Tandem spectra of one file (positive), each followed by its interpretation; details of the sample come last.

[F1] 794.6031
{"mz": [80.082, 95.086, 121.097, 123.113, 125.004, 140.067, 146.980, 163.152, 184.074, 185.075, 186.081, 187.061, 188.087, 195.003, 210.116, 224.111, 233.146, 267.263, 299.191, 313.200, 326.319, 339.294, 381.012, 438.217, 473.772, 482.224, 490.386, 526.334, 538.529, 547.343, 605.556, 606.556, 607.555, 665.951, 696.087, 794.601], "height": [4, 4, 3, 3, 4, 4, 6, 3, 100, 13, 4, 3, 4, 6, 4, 5, 3, 3, 3, 3, 3, 3, 3, 3, 3, 3, 3, 3, 3, 3, 5, 12, 8, 4, 3, 4], "ann": ["", "", "", "", "", "", "", "", "C5H15NO4P+", "", "", "", "", "", "", "", "", "", "", "", "", "", "", "", "", "", "", "", "", "", "", "C35H77NO4P+", "", "", "", "C46H85NO7P+ (precursor)"]}
Annotation: Ion C46H85NO7P+, likely [M+H]+ of C46H84NO7P; structure open. Class: Glycerophospholipids. Eluted at 10.9 min.

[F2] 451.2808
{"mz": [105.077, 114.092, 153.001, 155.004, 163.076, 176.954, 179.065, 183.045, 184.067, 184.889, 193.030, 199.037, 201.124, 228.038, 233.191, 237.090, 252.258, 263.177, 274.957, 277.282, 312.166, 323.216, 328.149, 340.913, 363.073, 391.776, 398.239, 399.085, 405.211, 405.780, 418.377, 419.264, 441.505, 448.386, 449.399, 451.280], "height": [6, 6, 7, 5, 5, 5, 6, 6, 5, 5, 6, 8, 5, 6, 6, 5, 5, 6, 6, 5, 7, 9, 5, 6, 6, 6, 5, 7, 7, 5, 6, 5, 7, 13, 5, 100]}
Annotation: The ion is C22H44O7P+. This scan alone may not settle the call. Eluted at 10.5 min.

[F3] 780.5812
{"mz": [72.906, 124.833, 125.000, 133.102, 135.116, 138.053, 146.980, 173.128, 178.980, 184.073, 185.075, 203.182, 219.175, 307.296, 310.329, 314.270, 340.282, 342.280, 343.225, 361.300, 381.031, 387.280, 389.125, 389.302, 390.307, 392.290, 404.444, 408.415, 464.378, 538.603, 592.586, 641.586, 724.479, 733.391, 733.508, 761.978], "height": [12, 9, 17, 9, 8, 9, 12, 8, 8, 100, 20, 8, 8, 9, 9, 9, 9, 9, 8, 9, 14, 11, 9, 70, 28, 17, 8, 10, 9, 9, 10, 11, 9, 9, 8, 9], "ann": ["", "", "C2H6O4P+", "C10H13+", "", "", "", "", "", "C5H15NO4P+", "", "", "C15H23O+", "", "", "C18H36NO3+", "", "C23H36NO+", "", "", "", "", "", "", "", "C20H43NO4P+", "", "", "C28H50NO4+", "", "C42H74N+", "", "", "", "", ""]}
Annotation: Ion formula probably C45H83NO7P+. This scan alone may not settle the call. Eluted at 11.3 min.

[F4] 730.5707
{"mz": [97.107, 107.098, 109.099, 111.082, 135.120, 149.136, 155.012, 163.149, 184.073, 185.075, 205.195, 242.034, 254.270, 262.259, 264.272, 265.268, 280.272, 282.293, 284.810, 307.297, 311.250, 336.053, 336.191, 337.273, 339.288, 339.337, 340.290, 365.289, 367.370, 392.289, 426.327, 439.286, 520.399, 532.604, 591.536, 683.370], "height": [9, 7, 13, 7, 12, 7, 7, 6, 100, 6, 8, 6, 6, 7, 6, 10, 9, 6, 6, 7, 6, 6, 6, 11, 60, 6, 46, 6, 7, 14, 6, 7, 8, 7, 6, 7], "ann": ["", "", "", "C7H11O+", "", "", "C3H8O5P+", "C12H19+", "C5H15NO4P+", "", "C15H25+", "", "", "", "", "", "", "", "", "", "", "", "", "C21H37O3+", "C21H39O3+", "", "", "", "", "", "", "C21H44O7P+", "", "", "C38H71O4+", ""]}
Annotation: Ion formula probably C41H81NO7P+. Eluted at 11.5 min.

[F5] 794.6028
{"mz": [79.899, 95.083, 125.001, 141.120, 146.983, 147.983, 161.091, 171.958, 177.013, 179.190, 184.073, 185.076, 195.006, 212.025, 219.037, 219.217, 247.241, 249.261, 265.250, 267.311, 319.166, 340.291, 355.366, 444.732, 526.689, 591.530, 605.548, 606.553, 606.637, 607.556, 612.199, 613.505, 625.516, 650.620, 736.513, 794.598], "height": [3, 2, 2, 2, 4, 2, 3, 3, 3, 3, 100, 8, 3, 2, 2, 3, 5, 4, 4, 2, 2, 5, 3, 3, 3, 4, 12, 23, 3, 9, 3, 6, 2, 3, 4, 6], "ann": ["", "", "", "", "", "", "", "", "", "", "C5H15NO4P+", "", "", "", "", "", "C18H31+", "", "", "", "", "", "", "", "", "", "", "", "", "", "", "", "", "", "", ""]}
Annotation: Tentatively the lipid PC O-38:5 (C46H84NO7P, [M+H]+). This scan alone may not settle the call. Eluted at 11.4 min.

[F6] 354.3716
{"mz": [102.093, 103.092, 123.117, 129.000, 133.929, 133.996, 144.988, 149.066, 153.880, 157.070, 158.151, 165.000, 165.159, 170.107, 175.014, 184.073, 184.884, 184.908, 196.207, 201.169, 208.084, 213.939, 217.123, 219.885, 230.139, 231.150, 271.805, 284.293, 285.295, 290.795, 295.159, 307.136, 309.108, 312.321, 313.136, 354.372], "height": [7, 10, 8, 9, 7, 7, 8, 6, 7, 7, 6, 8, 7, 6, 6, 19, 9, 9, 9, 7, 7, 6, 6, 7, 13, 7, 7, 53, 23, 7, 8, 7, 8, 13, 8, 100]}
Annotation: Low-mass fragments fit 123.117 C9H15+. Eluted at 11.4 min.

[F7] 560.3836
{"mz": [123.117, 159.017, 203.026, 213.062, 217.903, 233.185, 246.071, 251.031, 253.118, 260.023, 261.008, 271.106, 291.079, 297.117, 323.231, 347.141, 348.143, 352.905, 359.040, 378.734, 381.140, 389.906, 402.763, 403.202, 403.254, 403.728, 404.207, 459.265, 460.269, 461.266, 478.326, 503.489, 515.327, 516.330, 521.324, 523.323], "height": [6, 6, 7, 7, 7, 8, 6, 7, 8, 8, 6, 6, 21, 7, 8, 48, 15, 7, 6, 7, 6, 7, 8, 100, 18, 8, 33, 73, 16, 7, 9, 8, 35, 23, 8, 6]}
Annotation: Precursor loses C2H7N to 515.327. Low-mass fragments fit 123.117 C9H15+. Eluted at 11.1 min.

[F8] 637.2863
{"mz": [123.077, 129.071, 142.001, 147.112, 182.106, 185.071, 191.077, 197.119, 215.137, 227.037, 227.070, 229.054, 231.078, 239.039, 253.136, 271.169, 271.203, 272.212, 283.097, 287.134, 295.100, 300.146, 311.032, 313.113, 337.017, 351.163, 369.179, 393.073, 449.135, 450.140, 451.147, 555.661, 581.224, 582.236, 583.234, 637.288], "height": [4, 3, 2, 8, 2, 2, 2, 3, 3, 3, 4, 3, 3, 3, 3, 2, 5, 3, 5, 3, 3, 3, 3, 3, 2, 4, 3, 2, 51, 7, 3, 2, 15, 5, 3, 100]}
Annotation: Precursor loses C4H8 to 581.224. Low-mass fragments fit 147.112 C6H15N2O2+, 129.071 C10H9+. Eluted at 10.6 min.

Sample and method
Sample origin: Homo sapiens
Mass spectrometer: maXis
Sample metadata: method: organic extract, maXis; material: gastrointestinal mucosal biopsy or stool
Data set: Human dataset
MassIVE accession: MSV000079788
